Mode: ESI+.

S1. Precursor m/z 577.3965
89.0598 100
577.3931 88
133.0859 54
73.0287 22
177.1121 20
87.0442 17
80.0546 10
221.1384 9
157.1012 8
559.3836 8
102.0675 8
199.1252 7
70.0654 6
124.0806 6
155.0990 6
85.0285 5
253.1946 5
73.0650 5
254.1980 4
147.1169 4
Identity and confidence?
Ranked ion formulas (unconfirmed): C30H57O10+ (score 0.60, explains 77%). Top candidate: [M+H]+ of C30H56O10. Assuming C30H57O10+: peaks explained: 559.3836 C30H55O9+, 253.1946 C19H25+, 221.1384 C10H21O5+, 177.1121 C8H17O4+, 157.1012 C12H13+, 147.1169 C11H15+, 89.0598 C4H9O2+, 87.0442 C4H7O2+, 85.0285 C4H5O2+, 73.0650 C4H9O+, 73.0287 C3H5O2+. RT = 2.0 min

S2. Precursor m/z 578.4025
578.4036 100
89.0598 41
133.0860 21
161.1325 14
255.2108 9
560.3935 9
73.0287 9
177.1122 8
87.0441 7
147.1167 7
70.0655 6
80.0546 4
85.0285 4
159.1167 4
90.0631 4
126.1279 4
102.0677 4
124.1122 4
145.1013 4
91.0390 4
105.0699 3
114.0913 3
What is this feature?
Ranked ion formulas (unconfirmed): C31H57NNaO7+ (score 0.45, explains 92%). Fragments with one fitting formula: 161.1325 C12H17+, 159.1167 C12H15+, 147.1167 C11H15+, 145.1013 C11H13+, 126.1279 C8H16N+, 124.1122 C8H14N+, 114.0913 C6H12NO+, 105.0699 C8H9+, 91.0390 C3H7O3+, 89.0598 C4H9O2+, 87.0441 C4H7O2+, 85.0285 C4H5O2+, 73.0287 C3H5O2+, 70.0655 C4H8N+. RT = 2.0 min

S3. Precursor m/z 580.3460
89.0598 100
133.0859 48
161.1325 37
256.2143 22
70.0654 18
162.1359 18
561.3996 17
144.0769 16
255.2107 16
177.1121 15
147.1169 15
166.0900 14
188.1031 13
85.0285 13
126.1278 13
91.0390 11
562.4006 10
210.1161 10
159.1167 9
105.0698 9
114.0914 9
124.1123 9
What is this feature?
Fragments with one fitting formula: 161.1325 C12H17+, 159.1167 C12H15+, 147.1169 C11H15+, 144.0769 C5H10N3O2+, 126.1278 C8H16N+, 124.1123 C8H14N+, 114.0914 C6H12NO+, 105.0698 C8H9+, 91.0390 C3H7O3+, 89.0598 C4H9O2+, 85.0285 C4H5O2+, 70.0654 C4H8N+. RT = 2.0 min

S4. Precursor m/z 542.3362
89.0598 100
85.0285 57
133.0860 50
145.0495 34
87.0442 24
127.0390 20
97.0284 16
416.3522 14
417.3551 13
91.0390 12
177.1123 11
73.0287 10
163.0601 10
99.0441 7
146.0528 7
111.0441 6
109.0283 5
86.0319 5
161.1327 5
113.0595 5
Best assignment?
Fragments with one fitting formula: 163.0601 C6H11O5+, 145.0495 C6H9O4+, 127.0390 C6H7O3+, 111.0441 C6H7O2+, 109.0283 C6H5O2+, 99.0441 C5H7O2+, 97.0284 C5H5O2+, 91.0390 C3H7O3+, 89.0598 C4H9O2+, 87.0442 C4H7O2+, 85.0285 C4H5O2+, 73.0287 C3H5O2+. RT = 2.0 min

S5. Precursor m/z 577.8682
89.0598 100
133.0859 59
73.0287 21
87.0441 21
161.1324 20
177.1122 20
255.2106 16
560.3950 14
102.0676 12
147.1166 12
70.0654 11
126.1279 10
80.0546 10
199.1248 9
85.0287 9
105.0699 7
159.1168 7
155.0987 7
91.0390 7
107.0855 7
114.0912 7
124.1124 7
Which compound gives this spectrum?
Fragments with one fitting formula: 161.1324 C12H17+, 159.1168 C12H15+, 147.1166 C11H15+, 126.1279 C8H16N+, 124.1124 C8H14N+, 114.0912 C6H12NO+, 107.0855 C8H11+, 105.0699 C8H9+, 91.0390 C3H7O3+, 89.0598 C4H9O2+, 87.0441 C4H7O2+, 85.0287 C4H5O2+, 73.0287 C3H5O2+, 70.0654 C4H8N+. RT = 2.0 min

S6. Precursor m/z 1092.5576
85.0285 100 C4H5O2+
97.0284 68 C5H5O2+
131.0855 46 C10H11+
73.0287 43 C3H5O2+
149.0962 36 C10H13O+
127.0390 34 C6H7O3+
161.1325 34 C12H17+
255.2102 34 C19H27+
145.0495 32 C6H9O4+
115.0390 24 C5H7O3+
84.0808 23 C5H10N+
105.0699 17 C8H9+
145.1013 17 C11H13+
163.1118 16 C11H15O+
147.1168 16 C11H15+
107.0856 15 C8H11+
91.0541 15 C7H7+
93.0698 15 C7H9+
121.1012 14
70.0655 14 C4H8N+
162.1275 13 C11H16N+
109.0647 13 C7H9O+
Identity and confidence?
Tentative composition C52H86NO23+. RT = 2.0 min.
Ranked candidates for C52H85NO23 [M+H]+: CC(=O)OC1CC(C)CNC12OC1CC3C4CCC5CC(OC6OC(CO)C(OC7OC(CO)C(O)C(OC8OCC(O)C(O)C8O)C7OC7OC(CO)C(O)C(O)C7O)C(O)C6O)CCC5(C)C4CCC3(C)C1C2C, p=0.30 | other, p=0.70

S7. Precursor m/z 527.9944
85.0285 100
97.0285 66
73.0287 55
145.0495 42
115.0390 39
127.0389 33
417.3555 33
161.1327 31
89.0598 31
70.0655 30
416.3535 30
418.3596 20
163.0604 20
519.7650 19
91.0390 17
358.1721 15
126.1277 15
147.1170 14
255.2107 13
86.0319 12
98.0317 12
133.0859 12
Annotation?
Fragments with one fitting formula: 163.0604 C6H11O5+, 161.1327 C12H17+, 147.1170 C11H15+, 145.0495 C6H9O4+, 127.0389 C6H7O3+, 126.1277 C8H16N+, 115.0390 C5H7O3+, 97.0285 C5H5O2+, 91.0390 C3H7O3+, 89.0598 C4H9O2+, 85.0285 C4H5O2+, 73.0287 C3H5O2+, 70.0655 C4H8N+. RT = 2.1 min

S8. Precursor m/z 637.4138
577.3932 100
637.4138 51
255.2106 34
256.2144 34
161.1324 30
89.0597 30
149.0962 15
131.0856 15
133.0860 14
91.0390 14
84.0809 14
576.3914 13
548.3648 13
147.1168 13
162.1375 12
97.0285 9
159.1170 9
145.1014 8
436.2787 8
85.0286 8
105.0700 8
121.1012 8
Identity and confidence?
Neutral losses: C2H4O2 to 577.3932. Fragments with one fitting formula: 161.1324 C12H17+, 159.1170 C12H15+, 149.0962 C10H13O+, 147.1168 C11H15+, 145.1014 C11H13+, 131.0856 C10H11+, 105.0700 C8H9+, 97.0285 C5H5O2+, 91.0390 C3H7O3+, 89.0597 C4H9O2+, 85.0286 C4H5O2+, 84.0809 C5H10N+. RT = 2.1 min

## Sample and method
The study covers: Homo sapiens, Solanum lycopersicum
Mass spectrometer: Q Exactive
Extract: 70/30 methanol/water, SPE
Material: mixture of extracts
Group: mixture percent fecal 1_fecal 2_tomato_serum: 40_20_20_20
Method: C18-RTshift chromatography, positive mode, Q Exactive
Dataset: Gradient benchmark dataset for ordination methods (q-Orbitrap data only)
